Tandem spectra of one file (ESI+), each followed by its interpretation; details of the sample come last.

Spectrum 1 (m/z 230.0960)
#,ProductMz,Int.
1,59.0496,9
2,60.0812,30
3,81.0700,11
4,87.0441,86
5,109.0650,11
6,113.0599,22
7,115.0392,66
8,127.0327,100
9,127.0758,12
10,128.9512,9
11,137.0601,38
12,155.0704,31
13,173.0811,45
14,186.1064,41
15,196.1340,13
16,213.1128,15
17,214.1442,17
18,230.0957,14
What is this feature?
Composition C9H16N3O2S+; not identified further. A better scan would help confirm this. It comes off at 2.5 min.
Peaks: 59.0496 C3H7O+; 60.0812 C3H10N+; 81.0700 C6H9+; 87.0441 C4H7O2+; 109.0650 C7H9O+; 113.0599 C6H9O2+; 127.0327 C5H7N2S+; 127.0758 C7H11O2+; 137.0601 C8H9O2+; 186.1064 C8H16N3S+; 230.0957 precursor

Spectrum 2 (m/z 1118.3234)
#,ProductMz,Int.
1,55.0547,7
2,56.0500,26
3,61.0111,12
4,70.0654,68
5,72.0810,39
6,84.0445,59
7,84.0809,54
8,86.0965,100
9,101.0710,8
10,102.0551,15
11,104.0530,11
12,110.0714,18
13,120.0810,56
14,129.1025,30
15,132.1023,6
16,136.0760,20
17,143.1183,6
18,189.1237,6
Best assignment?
Low-mass fragments fit 143.1183 C7H15N2O+, 136.0760 C8H10NO+, 132.1023 C6H14NO2+, 129.1025 C6H13N2O+, 120.0810 C8H10N+, 110.0714 C5H8N3+, 102.0551 C4H8NO2+, 101.0710 C4H9N2O+, 86.0965 C5H12N+, 84.0809 C5H10N+, 84.0445 C4H6NO+, 72.0810 C4H10N+, 70.0654 C4H8N+, 56.0500 C3H6N+, 55.0547 C4H7+. No confident formula. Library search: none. It comes off at 3.7 min.

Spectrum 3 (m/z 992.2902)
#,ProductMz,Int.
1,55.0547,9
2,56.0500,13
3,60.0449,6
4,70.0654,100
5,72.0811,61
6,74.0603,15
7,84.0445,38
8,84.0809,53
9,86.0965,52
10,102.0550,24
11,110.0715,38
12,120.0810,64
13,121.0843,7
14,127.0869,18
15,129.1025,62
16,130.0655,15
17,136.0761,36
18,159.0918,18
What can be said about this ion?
Low-mass fragments fit 159.0918 C10H11N2+, 136.0761 C8H10NO+, 130.0655 C9H8N+, 129.1025 C6H13N2O+, 127.0869 C6H11N2O+, 120.0810 C8H10N+, 110.0715 C5H8N3+, 102.0550 C4H8NO2+, 86.0965 C5H12N+, 84.0809 C5H10N+, 84.0445 C4H6NO+, 74.0603 C3H8NO+, 72.0811 C4H10N+, 70.0654 C4H8N+, 60.0449 C2H6NO+, 56.0500 C3H6N+, 55.0547 C4H7+. No confident formula. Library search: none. It comes off at 3.7 min.

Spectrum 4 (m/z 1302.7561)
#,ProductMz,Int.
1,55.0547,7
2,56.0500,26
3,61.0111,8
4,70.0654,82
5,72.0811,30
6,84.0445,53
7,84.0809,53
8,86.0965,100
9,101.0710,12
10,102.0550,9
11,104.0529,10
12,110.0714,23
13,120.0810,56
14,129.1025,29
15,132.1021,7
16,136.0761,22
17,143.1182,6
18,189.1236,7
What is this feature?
Low-mass fragments fit 143.1182 C7H15N2O+, 136.0761 C8H10NO+, 132.1021 C6H14NO2+, 129.1025 C6H13N2O+, 120.0810 C8H10N+, 110.0714 C5H8N3+, 102.0550 C4H8NO2+, 101.0710 C4H9N2O+, 86.0965 C5H12N+, 84.0809 C5H10N+, 84.0445 C4H6NO+, 72.0811 C4H10N+, 70.0654 C4H8N+, 56.0500 C3H6N+, 55.0547 C4H7+. No confident formula. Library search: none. It comes off at 3.7 min.

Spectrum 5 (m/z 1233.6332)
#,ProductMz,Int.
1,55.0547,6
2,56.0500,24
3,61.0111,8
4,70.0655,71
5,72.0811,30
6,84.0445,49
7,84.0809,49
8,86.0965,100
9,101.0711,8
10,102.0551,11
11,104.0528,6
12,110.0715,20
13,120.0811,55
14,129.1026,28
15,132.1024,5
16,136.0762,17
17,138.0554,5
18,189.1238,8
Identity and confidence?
Low-mass fragments fit 138.0554 C7H8NO2+, 136.0762 C8H10NO+, 132.1024 C6H14NO2+, 129.1026 C6H13N2O+, 120.0811 C8H10N+, 110.0715 C5H8N3+, 102.0551 C4H8NO2+, 101.0711 C4H9N2O+, 86.0965 C5H12N+, 84.0809 C5H10N+, 84.0445 C4H6NO+, 72.0811 C4H10N+, 70.0655 C4H8N+, 56.0500 C3H6N+, 55.0547 C4H7+. No confident formula. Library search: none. It comes off at 4.2 min.

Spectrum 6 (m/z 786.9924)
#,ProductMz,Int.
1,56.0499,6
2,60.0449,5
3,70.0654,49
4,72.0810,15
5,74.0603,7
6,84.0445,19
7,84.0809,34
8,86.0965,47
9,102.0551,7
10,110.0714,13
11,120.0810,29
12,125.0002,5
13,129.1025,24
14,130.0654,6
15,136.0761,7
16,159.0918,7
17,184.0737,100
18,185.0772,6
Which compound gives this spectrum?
Low-mass fragments fit 159.0918 C10H11N2+, 136.0761 C8H10NO+, 130.0654 C9H8N+, 129.1025 C6H13N2O+, 120.0810 C8H10N+, 110.0714 C5H8N3+, 102.0551 C4H8NO2+, 86.0965 C5H12N+, 84.0809 C5H10N+, 84.0445 C4H6NO+, 74.0603 C3H8NO+, 72.0810 C4H10N+, 70.0654 C4H8N+, 60.0449 C2H6NO+, 56.0499 C3H6N+. No confident formula. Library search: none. It comes off at 4.4 min.

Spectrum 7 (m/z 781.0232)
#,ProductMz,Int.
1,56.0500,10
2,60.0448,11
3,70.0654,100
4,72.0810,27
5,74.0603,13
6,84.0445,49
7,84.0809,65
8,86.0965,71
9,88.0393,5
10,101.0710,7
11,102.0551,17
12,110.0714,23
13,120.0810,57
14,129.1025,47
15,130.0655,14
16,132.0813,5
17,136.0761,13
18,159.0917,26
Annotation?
Low-mass fragments fit 159.0917 C10H11N2+, 136.0761 C8H10NO+, 132.0813 C9H10N+, 130.0655 C9H8N+, 129.1025 C6H13N2O+, 120.0810 C8H10N+, 110.0714 C5H8N3+, 102.0551 C4H8NO2+, 101.0710 C4H9N2O+, 88.0393 C3H6NO2+, 86.0965 C5H12N+, 84.0809 C5H10N+, 84.0445 C4H6NO+, 74.0603 C3H8NO+, 72.0810 C4H10N+, 70.0654 C4H8N+, 60.0448 C2H6NO+, 56.0500 C3H6N+. No confident formula. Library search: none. It comes off at 4.4 min.

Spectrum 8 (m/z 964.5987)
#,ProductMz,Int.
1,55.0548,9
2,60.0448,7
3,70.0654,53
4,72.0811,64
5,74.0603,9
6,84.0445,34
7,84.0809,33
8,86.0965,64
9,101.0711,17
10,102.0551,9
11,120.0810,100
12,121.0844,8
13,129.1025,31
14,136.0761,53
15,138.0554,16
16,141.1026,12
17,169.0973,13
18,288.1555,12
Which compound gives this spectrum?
Low-mass fragments fit 169.0973 C8H13N2O2+, 141.1026 C7H13N2O+, 138.0554 C7H8NO2+, 136.0761 C8H10NO+, 129.1025 C6H13N2O+, 120.0810 C8H10N+, 102.0551 C4H8NO2+, 101.0711 C4H9N2O+, 86.0965 C5H12N+, 84.0809 C5H10N+, 84.0445 C4H6NO+, 74.0603 C3H8NO+, 72.0811 C4H10N+, 70.0654 C4H8N+, 60.0448 C2H6NO+, 55.0548 C4H7+. No confident formula. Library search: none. It comes off at 4.3 min.

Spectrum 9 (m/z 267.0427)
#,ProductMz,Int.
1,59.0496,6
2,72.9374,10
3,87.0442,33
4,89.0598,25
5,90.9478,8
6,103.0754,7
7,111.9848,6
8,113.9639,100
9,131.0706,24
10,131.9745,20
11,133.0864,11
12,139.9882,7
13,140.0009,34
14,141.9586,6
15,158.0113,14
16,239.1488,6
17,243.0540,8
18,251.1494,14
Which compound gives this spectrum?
Low-mass fragments fit 87.0442 C4H7O2+, 59.0496 C3H7O+. No confident formula. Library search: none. It comes off at 2.2 min.

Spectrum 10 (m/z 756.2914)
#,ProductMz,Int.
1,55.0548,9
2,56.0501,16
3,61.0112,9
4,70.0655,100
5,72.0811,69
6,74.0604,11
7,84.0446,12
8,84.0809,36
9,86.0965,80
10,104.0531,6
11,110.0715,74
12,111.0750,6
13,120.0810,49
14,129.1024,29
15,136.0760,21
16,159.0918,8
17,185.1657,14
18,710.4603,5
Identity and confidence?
Low-mass fragments fit 159.0918 C10H11N2+, 136.0760 C8H10NO+, 129.1024 C6H13N2O+, 120.0810 C8H10N+, 110.0715 C5H8N3+, 86.0965 C5H12N+, 84.0809 C5H10N+, 84.0446 C4H6NO+, 74.0604 C3H8NO+, 72.0811 C4H10N+, 70.0655 C4H8N+. Formula candidates: C44H42N3O9+ (score 0.10, explains 78%). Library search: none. It comes off at 4.1 min.

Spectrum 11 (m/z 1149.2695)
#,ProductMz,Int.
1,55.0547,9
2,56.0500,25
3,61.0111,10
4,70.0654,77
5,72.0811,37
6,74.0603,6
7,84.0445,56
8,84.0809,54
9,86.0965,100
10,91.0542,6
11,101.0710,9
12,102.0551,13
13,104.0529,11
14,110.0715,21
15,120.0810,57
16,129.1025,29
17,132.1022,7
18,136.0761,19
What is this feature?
Low-mass fragments fit 136.0761 C8H10NO+, 132.1022 C6H14NO2+, 129.1025 C6H13N2O+, 120.0810 C8H10N+, 110.0715 C5H8N3+, 102.0551 C4H8NO2+, 101.0710 C4H9N2O+, 91.0542 C7H7+, 86.0965 C5H12N+, 84.0809 C5H10N+, 84.0445 C4H6NO+, 74.0603 C3H8NO+, 72.0811 C4H10N+, 70.0654 C4H8N+, 56.0500 C3H6N+, 55.0547 C4H7+. No confident formula. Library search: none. It comes off at 3.7 min.

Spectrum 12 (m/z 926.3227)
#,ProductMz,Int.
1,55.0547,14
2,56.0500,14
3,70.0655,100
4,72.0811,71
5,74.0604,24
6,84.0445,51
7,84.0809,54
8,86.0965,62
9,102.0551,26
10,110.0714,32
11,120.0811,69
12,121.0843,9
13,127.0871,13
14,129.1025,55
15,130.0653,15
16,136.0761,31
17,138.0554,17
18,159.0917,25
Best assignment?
Low-mass fragments fit 159.0917 C10H11N2+, 138.0554 C7H8NO2+, 136.0761 C8H10NO+, 130.0653 C9H8N+, 129.1025 C6H13N2O+, 127.0871 C6H11N2O+, 120.0811 C8H10N+, 110.0714 C5H8N3+, 102.0551 C4H8NO2+, 86.0965 C5H12N+, 84.0809 C5H10N+, 84.0445 C4H6NO+, 74.0604 C3H8NO+, 72.0811 C4H10N+, 70.0655 C4H8N+, 56.0500 C3H6N+, 55.0547 C4H7+. No confident formula. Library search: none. It comes off at 4.4 min.

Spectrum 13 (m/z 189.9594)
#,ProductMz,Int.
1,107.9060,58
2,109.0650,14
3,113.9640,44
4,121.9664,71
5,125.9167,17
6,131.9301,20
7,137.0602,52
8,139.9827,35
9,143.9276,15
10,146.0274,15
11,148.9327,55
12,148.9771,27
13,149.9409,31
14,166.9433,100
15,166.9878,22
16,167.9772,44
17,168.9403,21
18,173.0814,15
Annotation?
Likely inorganic or metal-containing ion. It comes off at 0.7 min.

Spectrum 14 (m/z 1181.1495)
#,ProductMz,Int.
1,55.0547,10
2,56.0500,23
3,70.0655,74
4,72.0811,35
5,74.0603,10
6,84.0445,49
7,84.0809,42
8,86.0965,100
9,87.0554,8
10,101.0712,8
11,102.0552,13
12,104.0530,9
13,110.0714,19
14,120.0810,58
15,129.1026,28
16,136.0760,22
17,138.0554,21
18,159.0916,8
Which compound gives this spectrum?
Low-mass fragments fit 159.0916 C10H11N2+, 138.0554 C7H8NO2+, 136.0760 C8H10NO+, 129.1026 C6H13N2O+, 120.0810 C8H10N+, 110.0714 C5H8N3+, 102.0552 C4H8NO2+, 101.0712 C4H9N2O+, 87.0554 C3H7N2O+, 86.0965 C5H12N+, 84.0809 C5H10N+, 84.0445 C4H6NO+, 74.0603 C3H8NO+, 72.0811 C4H10N+, 70.0655 C4H8N+, 56.0500 C3H6N+, 55.0547 C4H7+. No confident formula. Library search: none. It comes off at 4.2 min.

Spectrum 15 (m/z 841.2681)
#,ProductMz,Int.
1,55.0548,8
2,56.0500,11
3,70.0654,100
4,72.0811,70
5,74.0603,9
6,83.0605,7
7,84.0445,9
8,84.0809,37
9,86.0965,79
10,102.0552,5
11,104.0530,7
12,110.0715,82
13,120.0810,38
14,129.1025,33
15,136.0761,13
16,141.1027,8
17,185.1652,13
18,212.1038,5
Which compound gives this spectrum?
Low-mass fragments fit 141.1027 C7H13N2O+, 136.0761 C8H10NO+, 129.1025 C6H13N2O+, 120.0810 C8H10N+, 110.0715 C5H8N3+, 102.0552 C4H8NO2+, 86.0965 C5H12N+, 84.0809 C5H10N+, 84.0445 C4H6NO+, 83.0605 C4H7N2+, 74.0603 C3H8NO+, 72.0811 C4H10N+, 70.0654 C4H8N+, 56.0500 C3H6N+, 55.0548 C4H7+. No confident formula. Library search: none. It comes off at 3.9 min.

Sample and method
Source: Homo sapiens
Mass spectrometer: Q Exactive
Study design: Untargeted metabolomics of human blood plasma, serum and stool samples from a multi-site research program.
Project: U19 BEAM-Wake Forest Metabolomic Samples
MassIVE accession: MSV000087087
